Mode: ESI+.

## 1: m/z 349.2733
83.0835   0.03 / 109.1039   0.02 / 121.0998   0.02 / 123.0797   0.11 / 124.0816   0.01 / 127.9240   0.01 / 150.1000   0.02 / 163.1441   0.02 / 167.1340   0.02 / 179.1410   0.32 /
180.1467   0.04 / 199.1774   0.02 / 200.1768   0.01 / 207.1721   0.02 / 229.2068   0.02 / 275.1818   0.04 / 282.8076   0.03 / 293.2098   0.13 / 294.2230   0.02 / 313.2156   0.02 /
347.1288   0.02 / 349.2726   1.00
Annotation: C22H37O3+; most likely C22H36O3 as [M+H]+. No structure assigned. Observed at 6.5 min.

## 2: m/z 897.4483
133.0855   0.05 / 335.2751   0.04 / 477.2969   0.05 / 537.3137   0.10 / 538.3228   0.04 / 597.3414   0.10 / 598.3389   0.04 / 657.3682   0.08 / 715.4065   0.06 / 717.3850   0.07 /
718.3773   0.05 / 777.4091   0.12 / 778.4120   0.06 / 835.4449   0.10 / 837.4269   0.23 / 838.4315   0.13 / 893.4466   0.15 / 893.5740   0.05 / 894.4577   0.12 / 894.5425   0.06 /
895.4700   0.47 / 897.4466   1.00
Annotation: Best ion formula, uncertain: C43H70NaO18+. This scan alone may not settle the call. Observed at 6.5 min.

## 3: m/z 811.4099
133.0847   0.05 [C6H13O3+] / 145.0975   0.04 / 157.1023   0.02 / 171.1148   0.03 / 175.1450   0.03 / 185.1333   0.02 / 213.1606   0.03 / 511.3057   0.09 / 571.3218   0.11 [C31H48NaO8+] / 572.3287   0.03 /
631.3482   0.07 [C28H55O15+] / 691.3680   0.08 / 692.3705   0.04 / 749.4074   0.06 [C38H62NaO13+] / 750.4041   0.03 / 751.3857   0.20 [C37H60NaO14+] / 752.3895   0.09 / 807.4482   0.06 / 808.4344   0.03 / 808.5002   0.03 /
809.4340   0.28 / 811.4115   1.00 [precursor]
Annotation: Best ion formula, uncertain: C39H64NaO16+. This scan alone may not settle the call. Observed at 6.5 min.

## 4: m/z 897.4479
161.1305   0.04 / 177.1136   0.03 / 227.1790   0.04 [C17H23+] / 477.2983   0.07 / 537.3170   0.07 [C31H46NaO6+] / 597.3382   0.08 [C33H50NaO8+] / 598.3383   0.04 / 655.3818   0.04 / 657.3580   0.08 [C35H54NaO10+] / 715.4064   0.04 /
717.3817   0.09 [C37H58NaO12+] / 718.3809   0.05 / 775.4377   0.03 / 777.4020   0.09 / 778.4063   0.06 [C39H63NaO14+•] / 835.4319   0.07 / 837.4293   0.16 [C43H65O16+] / 838.4203   0.08 / 893.4523   0.12 / 894.4482   0.09 /
895.4670   0.37 / 897.4474   1.00 [precursor]
Annotation: Best ion formula, uncertain: C43H70NaO18+. This scan alone may not settle the call. Observed at 6.5 min.

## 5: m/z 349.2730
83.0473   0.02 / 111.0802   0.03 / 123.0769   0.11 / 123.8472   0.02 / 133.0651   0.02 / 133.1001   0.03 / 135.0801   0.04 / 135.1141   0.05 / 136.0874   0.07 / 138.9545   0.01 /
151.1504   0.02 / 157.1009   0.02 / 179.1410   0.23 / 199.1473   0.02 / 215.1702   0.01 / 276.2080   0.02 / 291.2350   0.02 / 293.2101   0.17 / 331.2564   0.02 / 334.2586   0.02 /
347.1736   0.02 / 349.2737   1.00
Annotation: C22H37O3+; most likely C22H36O3 as [M+H]+. No structure assigned. Observed at 6.5 min.

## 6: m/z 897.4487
171.1141   0.02 / 417.2804   0.02 / 477.3039   0.03 / 535.3331   0.02 / 537.3185   0.04 [C31H46NaO6+] / 597.3369   0.05 [C33H50NaO8+] / 598.3428   0.03 / 657.3590   0.06 [C35H54NaO10+] / 658.3670   0.06 [C35H55NaO10+•] / 715.3922   0.02 [C36H59O14+] /
717.3754   0.04 / 718.3862   0.03 [C37H59NaO12+•] / 777.4019   0.07 / 778.4079   0.03 / 836.4481   0.02 / 837.4287   0.13 [C43H65O16+] / 838.4260   0.06 [C41H67NaO16+•] / 893.4677   0.06 / 894.4557   0.06 / 894.5332   0.03 /
895.4677   0.31 / 897.4500   1.00 [precursor]
Annotation: Best ion formula, uncertain: C43H70NaO18+. This scan alone may not settle the call. Observed at 6.5 min.

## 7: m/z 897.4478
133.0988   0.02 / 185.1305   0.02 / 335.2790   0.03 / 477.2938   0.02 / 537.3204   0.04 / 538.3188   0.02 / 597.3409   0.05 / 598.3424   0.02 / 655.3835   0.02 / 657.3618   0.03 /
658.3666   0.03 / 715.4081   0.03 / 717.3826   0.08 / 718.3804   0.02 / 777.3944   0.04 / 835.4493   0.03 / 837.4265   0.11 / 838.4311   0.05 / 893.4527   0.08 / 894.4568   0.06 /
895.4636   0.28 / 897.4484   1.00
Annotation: Best ion formula, uncertain: C43H70NaO18+. This scan alone may not settle the call. Observed at 6.6 min.

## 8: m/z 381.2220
81.0683   0.05 / 95.0829   0.07 / 99.0803   0.02 [C6H11O+] / 109.0623   0.02 [C5H10NaO+] / 109.1007   0.08 [C8H13+] / 121.0991   0.02 / 123.1191   0.05 / 139.1114   0.03 [C9H15O+] / 147.1170   0.02 [C11H15+] / 175.1498   0.02 /
177.1064   0.02 / 179.1780   0.05 [C13H23+] / 195.1234   0.07 [C8H19O5+] / 263.2279   0.03 / 321.2025   0.12 [C17H30NaO4+] / 322.2108   0.03 / 324.2027   0.02 / 337.9651   0.02 / 349.2147   0.02 / 363.2300   0.02 /
379.2555   0.05 / 381.2237   1.00 [precursor]
Annotation: Best ion formula, uncertain: C19H34NaO6+. This scan alone may not settle the call. Observed at 6.6 min.

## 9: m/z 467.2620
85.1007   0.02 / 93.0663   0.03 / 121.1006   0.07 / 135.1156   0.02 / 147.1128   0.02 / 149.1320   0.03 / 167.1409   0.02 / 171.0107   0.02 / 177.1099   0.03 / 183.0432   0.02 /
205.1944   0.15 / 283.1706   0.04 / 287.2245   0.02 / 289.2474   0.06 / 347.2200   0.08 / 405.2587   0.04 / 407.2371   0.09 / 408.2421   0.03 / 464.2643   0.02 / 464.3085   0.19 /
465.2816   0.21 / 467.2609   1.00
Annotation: Best ion formula, uncertain: C23H40NaO8+. This scan alone may not settle the call. Observed at 6.6 min.

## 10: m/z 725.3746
89.0573   0.02 / 133.0848   0.03 [C6H13O3+] / 135.1174   0.01 [C10H15+] / 153.1245   0.02 [C8H18NaO+] / 203.0335   0.04 [C11H7O4+] / 221.1396   0.02 / 283.2414   0.02 [C21H31+] / 284.2451   0.01 / 425.2645   0.04 [C25H38NaO4+] / 483.3116   0.01 /
485.2854   0.05 [C27H42NaO6+] / 486.2951   0.02 [C27H43NaO6+•] / 545.3050   0.04 [C29H46NaO8+] / 603.3393   0.01 [C30H51O12+] / 605.3266   0.06 [C31H50NaO10+] / 606.3373   0.03 / 663.3694   0.02 [C34H56NaO11+] / 665.3505   0.14 [C33H54NaO12+] / 666.3486   0.05 / 667.3593   0.02 /
723.3950   0.15 / 725.3718   1.00 [precursor]
Annotation: Best ion formula, uncertain: C35H58NaO14+. This scan alone may not settle the call. Observed at 6.6 min.

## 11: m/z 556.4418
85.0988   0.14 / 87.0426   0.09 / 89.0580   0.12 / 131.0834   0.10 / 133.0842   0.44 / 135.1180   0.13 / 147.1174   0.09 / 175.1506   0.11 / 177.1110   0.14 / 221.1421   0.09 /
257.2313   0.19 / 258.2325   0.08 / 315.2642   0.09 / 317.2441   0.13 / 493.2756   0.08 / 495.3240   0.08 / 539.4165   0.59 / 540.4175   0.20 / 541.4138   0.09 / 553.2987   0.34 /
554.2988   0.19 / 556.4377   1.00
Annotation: Best ion formula, uncertain: C28H62NO9+. This scan alone may not settle the call. Observed at 6.6 min.

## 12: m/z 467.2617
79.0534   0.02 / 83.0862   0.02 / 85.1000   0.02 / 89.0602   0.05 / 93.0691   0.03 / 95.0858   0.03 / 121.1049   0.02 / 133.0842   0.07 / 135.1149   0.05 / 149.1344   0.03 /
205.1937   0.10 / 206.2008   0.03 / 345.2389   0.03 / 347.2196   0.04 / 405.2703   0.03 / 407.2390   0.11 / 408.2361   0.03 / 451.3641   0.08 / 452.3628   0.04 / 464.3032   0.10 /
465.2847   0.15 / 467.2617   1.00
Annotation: Best ion formula, uncertain: C23H40NaO8+. This scan alone may not settle the call. Observed at 6.6 min.

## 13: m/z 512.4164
85.1009   0.14 [C6H13+] / 89.0589   0.43 [C4H9O2+] / 99.1188   0.06 / 113.1303   0.08 / 133.0853   0.30 [C6H13O3+] / 169.1964   0.06 / 177.1080   0.16 / 188.0969   0.06 / 221.1358   0.11 / 257.2445   0.08 /
258.2458   0.08 / 265.1584   0.06 / 301.2707   0.06 / 313.2259   0.06 / 327.2023   0.12 [C14H31O8+] / 331.2562   0.06 / 495.3882   1.00 [C26H55O8+] / 496.3926   0.24 / 509.2939   0.07 / 509.3526   0.10 /
510.3909   0.08 / 512.4170   0.81 [precursor]
Annotation: Best ion formula, uncertain: C26H58NO8+. This scan alone may not settle the call. Observed at 6.6 min.
Ranked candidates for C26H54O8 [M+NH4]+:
- 24% Dodecylheptaglycol, CCCCCCCCCCCCOCCOCCOCCOCCOCCOCCOCCO
- 76% none of these

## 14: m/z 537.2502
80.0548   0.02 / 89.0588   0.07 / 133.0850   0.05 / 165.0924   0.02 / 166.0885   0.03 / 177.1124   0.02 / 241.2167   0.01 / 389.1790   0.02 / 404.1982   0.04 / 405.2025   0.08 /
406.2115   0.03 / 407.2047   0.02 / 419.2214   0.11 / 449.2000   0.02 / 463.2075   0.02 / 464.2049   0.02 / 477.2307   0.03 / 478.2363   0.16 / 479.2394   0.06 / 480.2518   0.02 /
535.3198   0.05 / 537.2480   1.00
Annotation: The ion is C32H33N4O4+. This scan alone may not settle the call. Observed at 6.6 min.

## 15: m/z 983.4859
131.0868   0.04 / 185.1343   0.05 / 361.2864   0.03 / 623.3510   0.05 / 681.3950   0.03 [C38H58NaO9+] / 683.3766   0.08 / 684.3742   0.03 [C35H56O13+•] / 743.4005   0.05 / 744.4020   0.03 [C39H61NaO12+•] / 803.4202   0.08 /
804.4230   0.04 [C41H65NaO14+•] / 863.4385   0.06 / 864.4534   0.05 [C45H68O16+•] / 921.4852   0.05 [C46H74NaO17+] / 923.4651   0.22 / 924.4488   0.03 / 925.4525   0.03 / 979.5005   0.12 / 980.4960   0.05 / 981.5054   0.29 /
981.6307   0.03 / 983.4852   1.00 [precursor]
Annotation: Best ion formula, uncertain: C47H76NaO20+. This scan alone may not settle the call. Observed at 6.6 min.

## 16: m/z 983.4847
117.0683   0.05 / 147.1168   0.04 [C11H15+] / 157.0991   0.04 / 159.1186   0.04 / 183.1159   0.04 [C14H15+] / 563.3379   0.09 / 623.3591   0.07 / 681.3917   0.04 / 683.3759   0.08 [C37H56NaO10+] / 684.3778   0.03 /
743.4069   0.09 [C34H63O17+] / 744.4120   0.03 / 803.4283   0.08 / 804.4390   0.04 / 863.4510   0.07 / 921.4755   0.04 [C46H74NaO17+] / 923.4583   0.19 [C45H72NaO18+] / 924.4620   0.07 / 979.4969   0.07 / 980.5054   0.07 /
981.5034   0.31 / 983.4854   1.00 [precursor]
Annotation: Best ion formula, uncertain: C47H76NaO20+. This scan alone may not settle the call. Observed at 6.6 min.

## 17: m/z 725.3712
89.0620   0.03 / 117.0702   0.02 [C9H9+] / 135.1152   0.03 / 153.1265   0.04 [C10H17O+] / 171.1154   0.02 [C13H15+] / 203.0312   0.06 [C9H8NaO4+] / 253.2161   0.02 [C16H29O2+] / 283.2416   0.03 [C21H31+] / 284.2419   0.03 / 425.2651   0.03 [C25H38NaO4+] /
485.2852   0.05 [C27H42NaO6+] / 545.3109   0.09 [C29H46NaO8+] / 546.3082   0.02 / 603.3500   0.02 / 605.3275   0.12 / 606.3370   0.03 / 663.3719   0.02 [C34H56NaO11+] / 665.3505   0.20 [C33H54NaO12+] / 666.3620   0.08 [C35H54O12+•] / 667.3554   0.04 /
723.3925   0.16 / 725.3741   1.00 [precursor]
Annotation: Best ion formula, uncertain: C35H58NaO14+. This scan alone may not settle the call. Observed at 6.6 min.

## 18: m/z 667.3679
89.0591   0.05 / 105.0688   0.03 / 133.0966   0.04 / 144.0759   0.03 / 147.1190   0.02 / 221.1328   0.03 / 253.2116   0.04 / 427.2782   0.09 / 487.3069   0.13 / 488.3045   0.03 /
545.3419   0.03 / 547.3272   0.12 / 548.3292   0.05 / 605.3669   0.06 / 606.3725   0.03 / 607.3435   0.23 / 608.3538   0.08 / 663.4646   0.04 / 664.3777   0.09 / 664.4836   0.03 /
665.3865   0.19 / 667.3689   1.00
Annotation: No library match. No confident formula. Precursor loses C2H4O2 to 607.3435. Fragments with one fitting formula: 144.0759 C5H10N3O2+, 133.0966 C5H13N2O2+, 89.0591 C4H9O2+. Often a marker: 89.0591 (polyethylene glycol unit); isomers are possible. Observed at 6.7 min.

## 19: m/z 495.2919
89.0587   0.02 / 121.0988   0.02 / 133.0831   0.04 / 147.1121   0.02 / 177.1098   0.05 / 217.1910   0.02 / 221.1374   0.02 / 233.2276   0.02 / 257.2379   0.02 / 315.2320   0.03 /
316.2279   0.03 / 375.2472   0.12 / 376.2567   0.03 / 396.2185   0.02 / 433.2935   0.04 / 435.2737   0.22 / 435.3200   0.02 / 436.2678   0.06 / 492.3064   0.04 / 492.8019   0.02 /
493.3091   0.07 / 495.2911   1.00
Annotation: Best ion formula, uncertain: C25H44NaO8+. Observed at 6.7 min.

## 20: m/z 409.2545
81.0680   0.02 / 89.0575   0.08 / 95.0896   0.02 / 131.0911   0.02 / 133.0866   0.09 / 167.1839   0.02 / 173.1428   0.02 / 195.1231   0.03 [C8H19O5+] / 207.2123   0.02 / 222.1207   0.02 /
260.1050   0.02 / 271.1549   0.04 [C14H23O5+] / 289.2143   0.05 / 295.1573   0.11 / 295.2621   0.02 [C19H35O2+] / 347.2183   0.05 [C19H32NaO4+] / 349.2350   0.34 [C19H34NaO4+] / 350.2375   0.03 / 407.2400   0.05 / 407.2771   0.03 /
407.3282   0.05 / 409.2554   1.00 [precursor]
Annotation: Best ion formula, uncertain: C21H38NaO6+. This scan alone may not settle the call. Observed at 6.7 min.

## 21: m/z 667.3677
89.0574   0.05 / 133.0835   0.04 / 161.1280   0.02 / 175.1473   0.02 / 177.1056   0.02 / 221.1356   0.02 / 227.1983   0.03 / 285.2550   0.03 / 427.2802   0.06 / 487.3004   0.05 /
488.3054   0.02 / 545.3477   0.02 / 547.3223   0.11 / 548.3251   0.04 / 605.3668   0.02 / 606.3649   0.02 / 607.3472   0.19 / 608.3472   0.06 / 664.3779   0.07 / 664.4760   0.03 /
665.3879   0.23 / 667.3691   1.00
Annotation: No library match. No confident formula. Precursor loses C2H4O2 to 607.3472. Observed at 6.7 min.

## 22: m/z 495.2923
81.0698   0.02 [C6H9+] / 85.1020   0.03 [C6H13+] / 89.0610   0.02 / 95.0851   0.02 [C7H11+] / 123.1172   0.02 [C9H15+] / 137.1338   0.02 / 149.1291   0.05 / 163.1483   0.03 [C12H19+] / 177.1168   0.02 / 232.1237   0.02 [C18H16+•] /
233.2262   0.02 [C17H29+] / 281.1419   0.02 / 315.2267   0.02 [C19H32NaO2+] / 373.2386   0.03 [C23H33O4+] / 373.2754   0.02 / 375.2503   0.12 / 435.2721   0.18 / 436.2742   0.06 / 492.2947   0.02 / 493.2465   0.02 /
493.3097   0.07 / 495.2922   1.00 [precursor]
Annotation: Best ion formula, uncertain: C25H44NaO8+. Observed at 6.7 min.

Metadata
Sample origin: Homo sapiens
Instrument: maXis
Study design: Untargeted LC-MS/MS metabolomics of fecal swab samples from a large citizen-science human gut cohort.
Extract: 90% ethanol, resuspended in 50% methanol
Material: feces
Clinical group: healthy
Title: AmericanGut3K dataset
Repository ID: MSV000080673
